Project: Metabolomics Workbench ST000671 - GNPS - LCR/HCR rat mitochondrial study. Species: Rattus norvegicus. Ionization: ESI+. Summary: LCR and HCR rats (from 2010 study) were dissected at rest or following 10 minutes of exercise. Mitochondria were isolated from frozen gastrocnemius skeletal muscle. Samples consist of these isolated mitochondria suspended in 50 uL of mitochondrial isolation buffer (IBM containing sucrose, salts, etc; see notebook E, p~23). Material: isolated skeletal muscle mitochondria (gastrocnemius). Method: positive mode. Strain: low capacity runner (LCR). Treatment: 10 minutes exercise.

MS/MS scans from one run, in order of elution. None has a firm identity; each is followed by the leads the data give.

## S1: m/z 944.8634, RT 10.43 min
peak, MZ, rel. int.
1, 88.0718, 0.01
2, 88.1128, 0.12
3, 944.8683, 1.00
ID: Tentative composition C60H114NO6+.

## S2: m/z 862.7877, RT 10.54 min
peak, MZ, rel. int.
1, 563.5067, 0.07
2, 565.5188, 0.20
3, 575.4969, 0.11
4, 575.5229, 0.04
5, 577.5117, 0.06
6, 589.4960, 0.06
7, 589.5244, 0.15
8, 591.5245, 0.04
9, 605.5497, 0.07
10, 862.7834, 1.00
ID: The ion is C54H104NO6+.

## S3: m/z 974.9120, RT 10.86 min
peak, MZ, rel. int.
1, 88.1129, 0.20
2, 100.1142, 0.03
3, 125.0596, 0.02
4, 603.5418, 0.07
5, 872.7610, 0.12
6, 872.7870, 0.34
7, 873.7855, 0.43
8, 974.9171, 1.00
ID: Tentative composition C62H120NO6+. A better scan would help confirm this.
Annotated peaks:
  872.7870 = C56H104O6+•
  974.9171 = precursor

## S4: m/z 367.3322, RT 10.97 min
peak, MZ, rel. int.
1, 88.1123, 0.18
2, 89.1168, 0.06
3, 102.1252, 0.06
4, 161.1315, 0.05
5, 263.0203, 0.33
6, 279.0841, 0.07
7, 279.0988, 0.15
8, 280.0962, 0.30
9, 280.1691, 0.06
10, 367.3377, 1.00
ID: Small ions: 88.1123 C5H14N+.

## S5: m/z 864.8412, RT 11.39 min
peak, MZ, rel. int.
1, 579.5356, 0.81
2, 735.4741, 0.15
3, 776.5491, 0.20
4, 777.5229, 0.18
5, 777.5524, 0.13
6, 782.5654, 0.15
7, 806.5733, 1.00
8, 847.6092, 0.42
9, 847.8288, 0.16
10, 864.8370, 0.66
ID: Tentative composition C55H110NO5+. A better scan would help confirm this.

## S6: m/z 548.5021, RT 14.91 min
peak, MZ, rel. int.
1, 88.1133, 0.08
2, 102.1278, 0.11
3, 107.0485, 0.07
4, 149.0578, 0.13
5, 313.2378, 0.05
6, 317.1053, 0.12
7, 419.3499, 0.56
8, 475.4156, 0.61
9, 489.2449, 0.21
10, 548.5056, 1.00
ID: Tentatively Irganox 1076, CCCCCCCCCCCCCCCCCCOC(=O)CCc1cc(C(C)(C)C)c(O)c(C(C)(C)C)c1 or a related isomer (C35H62O3, [M+NH4]+). A better scan would help confirm this.
Candidates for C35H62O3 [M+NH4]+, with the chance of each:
  Irganox 1076, CCCCCCCCCCCCCCCCCCOC(=O)CCc1cc(C(C)(C)C)c(O)c(C(C)(C)C)c1, p=0.62
  other, p=0.38
Annotated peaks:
  107.0485 = C7H7O+
  419.3499 = C27H47O3+
  475.4156 = C31H55O3+ (C4H11N lost)
  548.5056 = precursor

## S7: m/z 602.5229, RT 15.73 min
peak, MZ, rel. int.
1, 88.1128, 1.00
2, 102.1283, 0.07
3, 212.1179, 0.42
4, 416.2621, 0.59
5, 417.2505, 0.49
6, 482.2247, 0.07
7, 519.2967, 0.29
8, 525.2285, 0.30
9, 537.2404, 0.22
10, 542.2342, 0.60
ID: Small ions: 102.1283 C6H16N+, 88.1128 C5H14N+.

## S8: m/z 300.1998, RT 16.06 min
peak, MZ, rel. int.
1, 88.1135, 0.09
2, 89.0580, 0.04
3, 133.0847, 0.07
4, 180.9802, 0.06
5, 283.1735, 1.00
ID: Candidate ion formulas, none certain: C16H30NO2S+ 0.14. Neutral losses: NH3 to 283.1735.
